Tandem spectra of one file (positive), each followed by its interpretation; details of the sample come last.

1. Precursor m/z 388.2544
87.0439 57 C4H7O2+
89.0595 999 C4H9O2+
119.0492 25
133.0858 310 C6H13O3+
147.0441 177 C9H7O2+
148.0473 26
177.1124 24
Assignment: [M+NH4]+ of C16H34O9, probably Octaethylene glycol, OCCOCCOCCOCCOCCOCCOCCOCCO. Likely class: Organooxygen compounds. (p = 0.90). It comes off at 3.8 min.
Possible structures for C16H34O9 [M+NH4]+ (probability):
Octaethylene glycol, OCCOCCOCCOCCOCCOCCOCCOCCO 0.90
none of these 0.10

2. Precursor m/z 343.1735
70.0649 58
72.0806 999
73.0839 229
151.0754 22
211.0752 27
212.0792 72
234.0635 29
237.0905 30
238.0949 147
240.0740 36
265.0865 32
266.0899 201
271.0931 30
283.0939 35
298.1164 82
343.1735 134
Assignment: C20H24NO4+; most likely C20H24NO4 as [M]+. No structure assigned. The selected precursor is its M+1 isotope peak. (p = 0.78). It comes off at 3.9 min.

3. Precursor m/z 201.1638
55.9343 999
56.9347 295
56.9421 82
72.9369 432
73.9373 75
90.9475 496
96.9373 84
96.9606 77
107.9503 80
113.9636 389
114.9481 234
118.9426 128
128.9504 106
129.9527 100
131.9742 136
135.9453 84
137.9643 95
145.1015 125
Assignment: Tentative composition C15H21+. Some main peaks are unassigned, so the spectrum may be mixed. It comes off at 3.9 min.

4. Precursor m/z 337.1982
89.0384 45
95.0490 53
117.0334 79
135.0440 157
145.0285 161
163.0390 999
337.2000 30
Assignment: Ranked ion formulas (unconfirmed): C17H30NaO5+ (95% of fragment height). Fragments with one fitting formula: 95.0490 C6H7O+. It comes off at 3.9 min.

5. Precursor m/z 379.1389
107.0488 92 C7H7O+
129.0698 62 C10H9+
131.0490 102 C9H7O+
137.0596 999 C8H9O2+
145.0645 93 C10H9O+
157.0647 123 C11H9O+
161.0589 56 C10H9O2+
163.0755 112 C10H11O2+
167.0342 54 C8H7O4+
175.0751 137 C11H11O2+
187.0759 74 C12H11O2+
189.0910 595 C12H13O2+
191.0695 36
195.0802 91 C14H11O+
209.0960 58 C15H13O+
227.1084 41
237.0910 86 C16H13O2+
269.1183 43
Assignment: C19H23O8+; most likely C19H22O8 as [M+H]+. No structure assigned. (p = 0.80). It comes off at 3.9 min.

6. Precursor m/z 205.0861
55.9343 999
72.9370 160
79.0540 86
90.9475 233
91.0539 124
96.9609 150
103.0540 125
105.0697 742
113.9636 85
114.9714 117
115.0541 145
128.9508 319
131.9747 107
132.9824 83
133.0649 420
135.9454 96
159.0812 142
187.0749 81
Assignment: The ion is C12H13O3+. Some main peaks are unassigned, so the spectrum may be mixed. It comes off at 3.9 min.

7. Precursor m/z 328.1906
62.8977 52
73.0280 89 C3H5O2+
89.0597 83
107.0490 999 C7H7O+
119.0369 57
121.0643 91 C8H9O+
128.8791 59
145.0649 139 C10H9O+
151.0759 146 C9H11O2+
165.0911 69 C10H13O2+
189.0903 180 C12H13O2+
212.8927 57
248.8584 64
283.1359 83
Assignment: C20H26NO3+; most likely C20H26NO3 as [M]+. No structure assigned. Likely class: Isoquinolines and derivatives. (p = 0.87). It comes off at 4.0 min.
Possible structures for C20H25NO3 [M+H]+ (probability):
CCN1CCc2cc(OC)c(OC)cc2C1Cc1ccc(O)cc1 0.07
COc1cc2c(cc1OC)C(Cc1ccc([O-])cc1)[N+](C)(C)CC2 0.04
none of these 0.89

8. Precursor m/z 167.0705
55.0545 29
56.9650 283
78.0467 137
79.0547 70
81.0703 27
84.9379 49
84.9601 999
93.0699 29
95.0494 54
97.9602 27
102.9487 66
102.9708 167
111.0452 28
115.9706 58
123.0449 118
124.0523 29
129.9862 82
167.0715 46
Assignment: Likely calcium adduct ion: CaC3H15N2O3+. (p = 0.54). It comes off at 4.1 min.

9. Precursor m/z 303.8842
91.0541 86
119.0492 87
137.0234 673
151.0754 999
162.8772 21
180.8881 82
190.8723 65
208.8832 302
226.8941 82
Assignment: Reads as inorganic or metal-containing ion. This scan alone may not settle the call. (p = 0.78). It comes off at 4.1 min.

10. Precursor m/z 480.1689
91.0541 219 C7H7+
105.0332 214 C7H5O+
119.0490 893 C8H7O+
133.0650 145 C9H9O+
137.0597 999 C8H9O2+
143.0316 124
147.0440 359 C9H7O2+
149.0598 164 C9H9O2+
151.0755 753 C9H11O2+
161.0596 393 C10H9O2+
162.0679 145 C10H10O2+•
175.0756 357 C11H11O2+
179.0705 174 C10H11O3+
187.0753 158 C12H11O2+
193.0323 217 C10H9O2S+
202.0693 152 C12H12NS+
205.0861 327 C12H13O3+
309.1133 290
Assignment: C23H30NO8S+; most likely C23H29NO8S as [M+H]+. No structure assigned. (p = 0.78). It comes off at 4.1 min.
Possible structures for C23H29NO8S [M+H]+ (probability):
COc1cc(C(SCC(N)C(=O)O)C(CO)Oc2ccc(C=CCO)cc2OC)ccc1O (in silico) 0.16
none of these 0.84

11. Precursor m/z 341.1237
103.0542 226 C8H7+
105.0697 173 C8H9+
119.0490 71 C8H7O+
129.0699 142 C10H9+
131.0493 646 C9H7O+
133.0648 286 C9H9O+
137.0598 999 C8H9O2+
147.0441 66 C9H7O2+
147.0798 64 C10H11O+
159.0810 63 C11H11O+
161.0601 229 C10H9O2+
163.0755 410 C10H11O2+
167.0699 82 C9H11O3+
175.0754 199 C11H11O2+
187.0757 306 C12H11O2+
219.0807 79
251.1077 122
265.0859 102
Assignment: Tentative composition C16H21O8+. (p = 0.74). It comes off at 4.2 min.

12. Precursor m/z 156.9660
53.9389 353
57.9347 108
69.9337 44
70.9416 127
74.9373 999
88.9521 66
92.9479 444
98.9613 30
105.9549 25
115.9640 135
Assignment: Reads as inorganic or metal-containing ion. (p = 0.80). It comes off at 4.2 min.

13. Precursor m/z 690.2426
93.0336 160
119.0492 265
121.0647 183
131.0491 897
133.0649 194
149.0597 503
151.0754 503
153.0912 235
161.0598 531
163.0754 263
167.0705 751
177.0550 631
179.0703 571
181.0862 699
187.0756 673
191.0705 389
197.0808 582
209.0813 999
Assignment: Fragments with one fitting formula: 167.0705 C9H11O3+, 153.0912 C9H13O2+, 151.0754 C9H11O2+, 121.0647 C8H9O+, 93.0336 C6H5O+. It comes off at 4.3 min.

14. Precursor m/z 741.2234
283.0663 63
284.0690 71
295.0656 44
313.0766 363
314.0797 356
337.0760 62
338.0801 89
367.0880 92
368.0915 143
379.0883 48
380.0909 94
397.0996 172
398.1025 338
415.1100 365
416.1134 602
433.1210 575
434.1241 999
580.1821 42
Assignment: The ion is C33H41O19+. It comes off at 4.3 min.

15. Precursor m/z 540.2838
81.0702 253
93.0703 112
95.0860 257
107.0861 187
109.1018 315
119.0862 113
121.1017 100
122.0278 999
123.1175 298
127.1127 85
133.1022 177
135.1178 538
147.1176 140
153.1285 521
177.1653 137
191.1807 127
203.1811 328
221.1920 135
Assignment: Fragments with one fitting formula: 95.0860 C7H11+, 93.0703 C7H9+, 81.0702 C6H9+. It comes off at 4.3 min.

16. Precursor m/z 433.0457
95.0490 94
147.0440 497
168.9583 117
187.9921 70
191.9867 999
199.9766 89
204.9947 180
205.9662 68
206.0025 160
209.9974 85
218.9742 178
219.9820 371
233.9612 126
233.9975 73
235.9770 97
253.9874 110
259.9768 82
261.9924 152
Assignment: Reads as metal adduct ion. (p = 0.61). It comes off at 4.3 min.

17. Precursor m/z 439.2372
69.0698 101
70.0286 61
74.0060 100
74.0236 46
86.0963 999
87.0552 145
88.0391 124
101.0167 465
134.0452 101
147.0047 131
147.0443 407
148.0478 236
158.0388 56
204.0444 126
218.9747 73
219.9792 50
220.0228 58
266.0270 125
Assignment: Fragments with one fitting formula: 88.0391 C3H6NO2+, 87.0552 C3H7N2O+, 86.0963 C5H12N+, 70.0286 C3H4NO+, 69.0698 C5H9+. Often a marker: 86.0963 (leucine or isoleucine immonium); isomers are possible. It comes off at 4.3 min.

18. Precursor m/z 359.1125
69.0337 53 C4H5O+
71.0490 59 C4H7O+
85.0282 240 C4H5O2+
93.0696 68 C7H9+
107.0854 424 C8H11+
119.0850 75 C9H11+
121.0652 43 C8H9O+
121.1013 44 C9H13+
133.1015 177 C10H13+
137.0598 317 C8H9O2+
149.0967 106 C10H13O+
151.0750 51 C9H11O2+
151.1117 135
167.1069 285
175.0754 79 C11H11O2+
179.1070 417 C11H15O2+
197.1174 999
Assignment: Tentative composition C19H19O7+. This scan alone may not settle the call. (p = 0.90). It comes off at 4.4 min.

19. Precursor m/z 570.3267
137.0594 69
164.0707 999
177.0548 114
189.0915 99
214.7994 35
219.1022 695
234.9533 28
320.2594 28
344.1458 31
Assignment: Ranked ion formulas (unconfirmed): C29H48NO10+ (85% of fragment height). It comes off at 4.5 min.

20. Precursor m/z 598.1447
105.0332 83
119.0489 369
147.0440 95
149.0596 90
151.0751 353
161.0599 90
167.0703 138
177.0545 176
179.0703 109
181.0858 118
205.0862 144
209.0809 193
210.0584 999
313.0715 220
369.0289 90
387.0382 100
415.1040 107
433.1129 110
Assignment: Fragments with one fitting formula: 167.0703 C9H11O3+. It comes off at 4.5 min.

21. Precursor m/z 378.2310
76.0214 199 C2H6NS+
79.0541 158 C6H7+
81.0697 670 C6H9+
93.0697 350 C7H9+
95.0853 370 C7H11+
105.0698 135 C8H9+
107.0854 456 C8H11+
109.1010 514 C8H13+
119.0855 218 C9H11+
121.1013 172 C9H13+
122.0269 810 C3H8NO2S+
123.1168 558 C9H15+
133.1011 227 C10H13+
135.1168 999 C10H15+
147.1170 173 C11H15+
153.1274 533 C10H17O+
191.1797 131 C14H23+
203.1796 135 C15H23+
Assignment: C18H36NO5S+; most likely C18H35NO5S as [M+H]+. No structure assigned. (p = 0.83). It comes off at 4.5 min.

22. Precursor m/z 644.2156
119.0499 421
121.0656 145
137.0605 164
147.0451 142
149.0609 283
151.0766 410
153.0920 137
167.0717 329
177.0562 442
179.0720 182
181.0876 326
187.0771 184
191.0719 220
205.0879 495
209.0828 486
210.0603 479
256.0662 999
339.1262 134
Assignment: Not annotated. It comes off at 4.5 min.

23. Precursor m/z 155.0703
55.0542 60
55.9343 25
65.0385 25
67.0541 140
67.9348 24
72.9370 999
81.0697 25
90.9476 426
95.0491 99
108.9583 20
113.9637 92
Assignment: The ion is C8H11O3+. Some main peaks are unassigned, so the spectrum may be mixed. It comes off at 4.5 min.

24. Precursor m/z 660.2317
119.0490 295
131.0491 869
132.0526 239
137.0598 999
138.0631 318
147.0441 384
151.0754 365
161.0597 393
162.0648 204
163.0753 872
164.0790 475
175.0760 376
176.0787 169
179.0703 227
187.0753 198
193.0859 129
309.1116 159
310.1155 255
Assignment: Ranked ion formulas (unconfirmed): C36H35N3NaO8+ (95% of fragment height). Fragments with one fitting formula: 151.0754 C9H11O2+, 137.0598 C8H9O2+. It comes off at 4.6 min.

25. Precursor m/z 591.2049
84.0176 24
95.0100 85 C3H4NaO2+
112.0129 28
113.0207 50 C3H6NaO3+
157.0467 39
167.0314 24
185.0420 286 C6H10NaO5+
201.0368 282 C6H10NaO6+
202.0603 28
203.0525 274 C6H12NaO6+
217.0470 34
232.0710 999 C11H13NaO4+•
233.0786 135 C11H14NaO4+
351.1039 24
365.1209 87 C16H22NaO8+
381.1204 184
407.1315 116 C18H24NaO9+
591.2061 317 precursor
Assignment: C27H36NaO13+; most likely C27H36O13 as [M+Na]+. No structure assigned. (p = 0.96). It comes off at 4.6 min.
Possible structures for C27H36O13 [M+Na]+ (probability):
Citrusin B, COc1cc(C(O)C(CO)Oc2c(OC)cc(C=CCO)cc2OC)ccc1OC1OC(CO)C(O)C(O)C1O 0.06
COc1cc(C(O)C(COC2OC(CO)C(O)C(O)C2O)Oc2c(OC)cc(C=CCO)cc2OC)ccc1O 0.05
Guaiacylglycerol beta-sinapyl ether 7-O-glucoside, COc1cc(C(OC2OC(CO)C(O)C(O)C2O)C(CO)Oc2c(OC)cc(C=CCO)cc2OC)ccc1O 0.05
none of these 0.84

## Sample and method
Source: Piper
Instrument: Orbitrap ID-X
Preparation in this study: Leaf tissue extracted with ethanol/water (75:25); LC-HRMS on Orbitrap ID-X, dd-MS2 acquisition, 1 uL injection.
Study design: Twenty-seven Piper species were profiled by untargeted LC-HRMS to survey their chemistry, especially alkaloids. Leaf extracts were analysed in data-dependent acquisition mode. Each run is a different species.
Run details: method: LC-HRMS Orbitrap ID-X, dd-MS2, 1 uL injection; material: leaf; extract: ethanol/water 75:25
Dataset: Piper Plants LC-HRMS Screening
MassIVE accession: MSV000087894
